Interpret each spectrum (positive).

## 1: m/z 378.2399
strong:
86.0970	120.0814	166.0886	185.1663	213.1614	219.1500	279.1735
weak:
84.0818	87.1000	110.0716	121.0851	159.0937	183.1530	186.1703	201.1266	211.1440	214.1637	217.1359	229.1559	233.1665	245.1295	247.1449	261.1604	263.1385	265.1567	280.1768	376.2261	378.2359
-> [M+H]+ of C20H31N3O4; a weak lead is Val-Leu-Phe, CC(C)CC(NC(=O)C(N)C(C)C)C(=O)NC(Cc1ccccc1)C(=O)O or something close to it. (p = 0.51). Retention time: 2.7 min.
Fragment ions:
- m/z 378.2359 C20H32N3O4+ (precursor)
- m/z 279.1735 C18H21N3+•
- m/z 265.1567 C14H21N2O3+
- m/z 247.1449 C14H19N2O2+
- m/z 245.1295 C14H17N2O2+
- m/z 233.1665 C14H21N2O+
- m/z 219.1500 C13H19N2O+
- m/z 213.1614 C11H21N2O2+
- m/z 185.1663 C10H21N2O+
- m/z 120.0814 C8H10N+
- m/z 86.0970 C5H12N+

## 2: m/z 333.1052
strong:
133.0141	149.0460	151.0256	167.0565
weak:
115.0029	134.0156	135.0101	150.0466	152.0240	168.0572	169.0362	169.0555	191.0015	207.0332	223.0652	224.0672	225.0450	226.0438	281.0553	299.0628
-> Likely siloxane background ion. (p = 0.95). Retention time: 2.7 min.

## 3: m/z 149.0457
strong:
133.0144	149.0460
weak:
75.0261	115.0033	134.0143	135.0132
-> Best ion formula, uncertain: C5H9O5+. This scan alone may not settle the call. (p = 0.87). Retention time: 2.7 min.
Fragment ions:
- m/z 149.0460 C5H9O5+ (precursor)
- m/z 133.0144 C4H5O5+ (loss of CH4)
- m/z 115.0033 C4H3O4+ (loss of CH6O)

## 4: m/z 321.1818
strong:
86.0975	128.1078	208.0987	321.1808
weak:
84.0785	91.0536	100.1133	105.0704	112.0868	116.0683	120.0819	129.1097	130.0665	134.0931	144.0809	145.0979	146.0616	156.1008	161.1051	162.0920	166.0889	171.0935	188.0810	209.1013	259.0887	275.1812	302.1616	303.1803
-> Ion C17H25N2O4+, likely [M+H]+ of C17H24N2O4; structure open. Class: Carboxylic acids and derivatives. (p = 0.90). Retention time: 2.8 min.
Structure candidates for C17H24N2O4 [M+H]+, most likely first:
- 0.14 CC(=O)NC(CC(C)C)C(=O)NC(Cc1ccccc1)C(=O)O
- 0.86 none of these
Fragment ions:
- m/z 321.1808 C17H25N2O4+ (precursor)
- m/z 208.0987 C14H12N2+•
- m/z 162.0920 C10H12NO+
- m/z 144.0809 C10H10N+
- m/z 128.1078 C7H14NO+
- m/z 120.0819 C8H10N+
- m/z 105.0704 C8H9+
- m/z 100.1133 C6H14N+
- m/z 86.0975 C5H12N+

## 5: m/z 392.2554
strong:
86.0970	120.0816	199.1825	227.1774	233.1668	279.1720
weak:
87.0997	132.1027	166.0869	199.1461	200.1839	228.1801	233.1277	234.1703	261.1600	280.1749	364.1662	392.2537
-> Composition C21H34N3O4+; not identified further. Class: Polypeptides. (p = 1.00). Retention time: 2.8 min.
Fragment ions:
- m/z 392.2537 C21H34N3O4+ (precursor)
- m/z 279.1720 C15H23N2O3+
- m/z 261.1600 C15H21N2O2+
- m/z 233.1668 C14H21N2O+
- m/z 166.0869 C9H12NO2+
- m/z 120.0816 C8H10N+
- m/z 86.0970 C5H12N+

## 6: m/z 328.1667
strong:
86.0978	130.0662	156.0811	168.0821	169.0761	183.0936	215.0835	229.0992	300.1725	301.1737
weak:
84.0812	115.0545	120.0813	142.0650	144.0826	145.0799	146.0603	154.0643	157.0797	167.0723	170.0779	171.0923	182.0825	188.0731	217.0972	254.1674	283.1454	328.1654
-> Ion C18H22N3O3+, likely [M+H]+ of C18H21N3O3; structure open. (p = 0.81). Retention time: 2.8 min.
Structure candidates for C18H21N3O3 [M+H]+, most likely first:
- 0.12 CC(C)C1NCC2c3[nH]c4ccccc4c3CC(C(=O)O)N2C1=O (in silico)
- 0.88 none of these
Fragment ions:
- m/z 328.1654 C18H22N3O3+ (precursor)
- m/z 300.1725 C17H22N3O2+ (loss of CO)
- m/z 283.1454 C17H19N2O2+ (loss of CH3NO)
- m/z 217.0972 C12H13N2O2+
- m/z 182.0825 C9H12NO3+
- m/z 171.0923 C11H11N2+
- m/z 169.0761 C11H9N2+
- m/z 168.0821 C12H10N+
- m/z 156.0811 C11H10N+
- m/z 146.0603 C9H8NO+
- m/z 142.0650 C10H8N+
- m/z 130.0662 C9H8N+
- m/z 120.0813 C8H10N+
- m/z 115.0545 C9H7+
- m/z 84.0812 C5H10N+

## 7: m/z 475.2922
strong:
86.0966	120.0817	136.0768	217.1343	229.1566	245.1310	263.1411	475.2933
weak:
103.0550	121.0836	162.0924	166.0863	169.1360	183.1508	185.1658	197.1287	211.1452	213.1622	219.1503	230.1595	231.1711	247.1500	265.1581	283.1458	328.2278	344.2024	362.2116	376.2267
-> Best ion formula, uncertain: C25H39N4O5+. (p = 0.69). Retention time: 2.8 min.
Fragment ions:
- m/z 475.2933 C25H39N4O5+ (precursor)
- m/z 362.2116 C24H28NO2+
- m/z 344.2024 C24H26NO+
- m/z 328.2278 C21H30NO2+
- m/z 283.1458 C17H19N2O2+
- m/z 265.1581 C19H21O+
- m/z 263.1411 C14H19N2O3+
- m/z 247.1500 C19H19+
- m/z 231.1711 C11H23N2O3+
- m/z 229.1566 C11H21N2O3+
- m/z 219.1503 C13H19N2O+
- m/z 217.1343 C13H17N2O+
- m/z 211.1452 C11H19N2O2+
- m/z 197.1287 C10H17N2O2+
- m/z 185.1658 C10H21N2O+
- m/z 166.0863 C9H12NO2+
- m/z 162.0924 C10H12NO+
- m/z 136.0768 C8H10NO+
- m/z 120.0817 C8H10N+
- m/z 103.0550 C8H7+
- m/z 86.0966 C5H12N+

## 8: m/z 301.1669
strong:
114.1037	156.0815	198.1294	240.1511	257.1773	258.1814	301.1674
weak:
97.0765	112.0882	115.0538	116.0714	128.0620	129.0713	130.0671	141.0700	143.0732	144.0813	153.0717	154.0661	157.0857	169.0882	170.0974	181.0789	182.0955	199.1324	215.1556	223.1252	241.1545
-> Best ion formula, uncertain: C16H21N4O2+. (p = 0.58). Retention time: 2.8 min.
Fragment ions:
- m/z 301.1674 C16H21N4O2+ (precursor)
- m/z 257.1773 C15H21N4+ (loss of CO2)
- m/z 240.1511 C15H18N3+ (loss of CH3NO2)
- m/z 215.1556 C14H19N2+ (loss of C2H2N2O2)
- m/z 170.0974 C12H12N+
- m/z 156.0815 C11H10N+
- m/z 154.0661 C11H8N+
- m/z 144.0813 C10H10N+
- m/z 114.1037 C5H12N3+
- m/z 97.0765 C5H9N2+

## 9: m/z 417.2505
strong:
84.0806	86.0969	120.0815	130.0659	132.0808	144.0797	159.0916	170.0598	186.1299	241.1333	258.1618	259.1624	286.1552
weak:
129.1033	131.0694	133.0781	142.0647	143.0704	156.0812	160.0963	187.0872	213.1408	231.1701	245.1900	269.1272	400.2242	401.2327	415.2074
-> [M+H]+ of C22H32N4O4; a weak lead is CCC(C)C(NC(=O)C(NC(=O)C(N)Cc1c[nH]c2ccccc12)C(C)C)C(=O)O or something close to it. (p = 0.51). Retention time: 2.8 min.
Structure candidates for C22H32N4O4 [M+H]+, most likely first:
- 0.14 CC(C)CC(NC(=O)C(NC(=O)C(N)Cc1c[nH]c2ccccc12)C(C)C)C(=O)O
- 0.10 CCC(C)C(NC(=O)C(NC(=O)C(N)Cc1c[nH]c2ccccc12)C(C)C)C(=O)O
- 0.76 none of these
Fragment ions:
- m/z 400.2242 C22H30N3O4+ (loss of NH3)
- m/z 286.1552 C16H20N3O2+
- m/z 245.1900 C17H25O+
- m/z 241.1333 C15H17N2O+
- m/z 231.1701 C11H23N2O3+
- m/z 187.0872 C11H11N2O+
- m/z 170.0598 C11H8NO+
- m/z 159.0916 C10H11N2+
- m/z 156.0812 C11H10N+
- m/z 143.0704 C7H11O3+
- m/z 142.0647 C10H8N+
- m/z 132.0808 C9H10N+
- m/z 130.0659 C9H8N+
- m/z 129.1033 C6H13N2O+
- m/z 120.0815 C8H10N+
- m/z 86.0969 C5H12N+
- m/z 84.0806 C5H10N+

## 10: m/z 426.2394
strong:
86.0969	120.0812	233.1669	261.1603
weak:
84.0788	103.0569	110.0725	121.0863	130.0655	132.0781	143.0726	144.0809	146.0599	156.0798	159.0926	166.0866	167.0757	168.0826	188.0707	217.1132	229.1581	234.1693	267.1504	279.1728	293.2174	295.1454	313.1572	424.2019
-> [M+H]+ of C24H31N3O4; a weak lead is Leu-Phe-Phe, CC(C)CC(N)C(=O)NC(Cc1ccccc1)C(=O)NC(Cc1ccccc1)C(=O)O or something close to it. Class: Polypeptides. (p = 0.52). Retention time: 2.8 min.
Structure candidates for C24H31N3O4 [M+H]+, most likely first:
- 0.25 Phe-Leu-Phe, CC(C)CC(NC(=O)C(N)Cc1ccccc1)C(=O)NC(Cc1ccccc1)C(=O)O
- 0.14 Leu-Phe-Phe, CC(C)CC(N)C(=O)NC(Cc1ccccc1)C(=O)NC(Cc1ccccc1)C(=O)O
- 0.04 Phe-Phe-Leu, CC(C)CC(NC(=O)C(Cc1ccccc1)NC(=O)C(N)Cc1ccccc1)C(=O)O
- 0.03 Phe-Ile-Phe, CCC(C)C(NC(=O)C(N)Cc1ccccc1)C(=O)NC(Cc1ccccc1)C(=O)O
- 0.54 none of these
Fragment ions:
- m/z 279.1728 C18H21N3+•
- m/z 267.1504 C17H19N2O+
- m/z 261.1603 C15H21N2O2+
- m/z 229.1581 C16H21O+
- m/z 188.0707 C11H10NO2+
- m/z 166.0866 C9H12NO2+
- m/z 146.0599 C9H8NO+
- m/z 130.0655 C9H8N+
- m/z 120.0812 C8H10N+
- m/z 86.0969 C5H12N+

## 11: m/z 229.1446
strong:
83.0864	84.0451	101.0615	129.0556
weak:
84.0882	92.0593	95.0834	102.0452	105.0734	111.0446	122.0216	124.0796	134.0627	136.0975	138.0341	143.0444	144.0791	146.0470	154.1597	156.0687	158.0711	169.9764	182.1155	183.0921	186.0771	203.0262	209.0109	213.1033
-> Ion C12H21O4+, likely [M+H]+ of C12H20O4; structure open. (p = 0.74). Retention time: 2.9 min.
Structure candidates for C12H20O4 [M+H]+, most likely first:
- 0.18 1,8-dioxacyclotetradecane-2,7-dione, O=C1CCCCC(=O)OCCCCCCO1
- 0.03 6-cyclohexyloxy-6-oxohexanoic acid, O=C(O)CCCCC(=O)OC1CCCCC1
- 0.79 none of these
Fragment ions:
- m/z 129.0556 C6H9O3+
- m/z 111.0446 C6H7O2+
- m/z 83.0864 C6H11+

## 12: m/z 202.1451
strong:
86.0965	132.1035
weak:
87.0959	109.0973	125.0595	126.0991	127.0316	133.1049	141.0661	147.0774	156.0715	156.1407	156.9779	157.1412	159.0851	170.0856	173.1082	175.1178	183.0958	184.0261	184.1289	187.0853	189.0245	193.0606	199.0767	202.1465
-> Composition C10H20NO3+; not identified further. This scan alone may not settle the call. Much of the strong signal is not assigned to this ion. Retention time: 2.9 min.

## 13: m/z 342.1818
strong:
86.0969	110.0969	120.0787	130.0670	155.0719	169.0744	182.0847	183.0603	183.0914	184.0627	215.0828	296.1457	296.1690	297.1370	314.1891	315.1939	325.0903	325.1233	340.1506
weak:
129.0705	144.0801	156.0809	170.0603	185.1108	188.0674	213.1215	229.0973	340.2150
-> Composition C19H24N3O3+; not identified further. This scan alone may not settle the call. Retention time: 2.9 min.

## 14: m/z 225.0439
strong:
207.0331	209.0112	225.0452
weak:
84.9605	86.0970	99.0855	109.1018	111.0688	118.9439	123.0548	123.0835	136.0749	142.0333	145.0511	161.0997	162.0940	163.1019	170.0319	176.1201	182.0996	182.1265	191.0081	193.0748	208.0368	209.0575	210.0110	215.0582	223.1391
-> Neutral losses: H2O to 207.0331. Retention time: 2.9 min.

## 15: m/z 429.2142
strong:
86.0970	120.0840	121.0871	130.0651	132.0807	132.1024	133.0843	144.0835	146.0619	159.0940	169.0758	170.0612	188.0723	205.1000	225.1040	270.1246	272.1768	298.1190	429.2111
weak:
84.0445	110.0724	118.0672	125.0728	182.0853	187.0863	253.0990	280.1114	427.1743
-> Ion C22H29N4O5+, likely [M+H]+ of C22H28N4O5; structure open. (p = 0.80). Retention time: 2.9 min.
Fragment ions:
- m/z 298.1190 C16H16N3O3+
- m/z 280.1114 C21H14N+
- m/z 272.1768 C16H22N3O+
- m/z 270.1246 C15H16N3O2+
- m/z 253.0990 C15H13N2O2+
- m/z 225.1040 C14H13N2O+
- m/z 187.0863 C11H11N2O+
- m/z 182.0853 C12H10N2+•
- m/z 170.0612 C11H8NO+
- m/z 169.0758 C11H9N2+
- m/z 132.1024 C6H14NO2+
- m/z 132.0807 C9H10N+
- m/z 130.0651 C9H8N+
- m/z 121.0871 C5H13O3+
- m/z 110.0724 C5H8N3+
- m/z 86.0970 C5H12N+
- m/z 84.0445 C4H6NO+

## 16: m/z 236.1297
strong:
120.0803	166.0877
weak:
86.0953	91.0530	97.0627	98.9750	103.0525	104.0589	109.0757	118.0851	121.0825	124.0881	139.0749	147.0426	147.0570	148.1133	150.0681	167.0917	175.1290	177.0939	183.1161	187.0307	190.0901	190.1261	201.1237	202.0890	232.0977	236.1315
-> [M+H]+ of C13H17NO3; probably Phe-C4:0, CCCC(=O)NC(Cc1ccccc1)C(=O)O or a near isomer. Class: Carboxylic acids and derivatives. This scan alone may not settle the call. (p = 0.77). Retention time: 3.0 min.
Structure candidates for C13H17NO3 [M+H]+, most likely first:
- 0.48 Phe-C4:0, CCCC(=O)NC(Cc1ccccc1)C(=O)O
- 0.16 2-(2-methylpropanoylamino)-3-phenylpropanoic acid, CC(C)C(=O)NC(Cc1ccccc1)C(=O)O
- 0.36 none of these
Fragment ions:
- m/z 120.0803 C8H10N+

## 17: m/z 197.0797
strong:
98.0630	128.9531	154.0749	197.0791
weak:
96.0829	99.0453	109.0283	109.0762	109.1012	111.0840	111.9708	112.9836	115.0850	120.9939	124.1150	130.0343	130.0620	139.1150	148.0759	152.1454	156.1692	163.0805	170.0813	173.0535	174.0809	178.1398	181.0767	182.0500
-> Neutral losses: HNCO to 154.0749. Low-mass fragments fit 109.1012 C8H13+, 99.0453 C5H7O2+. Retention time: 3.0 min.

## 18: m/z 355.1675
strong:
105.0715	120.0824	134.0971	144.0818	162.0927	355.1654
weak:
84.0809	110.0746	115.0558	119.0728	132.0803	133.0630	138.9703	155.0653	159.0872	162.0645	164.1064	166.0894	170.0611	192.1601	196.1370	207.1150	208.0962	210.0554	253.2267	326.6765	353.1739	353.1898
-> Composition C20H23N2O4+; not identified further. This scan alone may not settle the call. Retention time: 3.0 min.

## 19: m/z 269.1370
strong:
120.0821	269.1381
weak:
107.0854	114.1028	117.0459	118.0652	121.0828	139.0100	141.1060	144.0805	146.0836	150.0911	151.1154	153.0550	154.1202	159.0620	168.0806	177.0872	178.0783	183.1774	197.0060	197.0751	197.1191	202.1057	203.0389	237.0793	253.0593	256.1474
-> Low-mass fragments fit 144.0805 C10H10N+, 118.0652 C8H8N+, 107.0854 C8H11+. Retention time: 3.0 min.

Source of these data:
Source: Eggerthella lenta
Instrument: maXis
Preparation in this study: Anaerobic culture 72 h at 37 C in ISP2 with 1% arginine; untargeted LC-MS on a maXis QTOF.
Sample metadata: medium: ISP2 with 1% arginine; method: maXis; time: 72 h; strain: CC75D52; setting: anaerobic, 37 C
Project: UCSF E lenta cultures of 30 isolates
MassIVE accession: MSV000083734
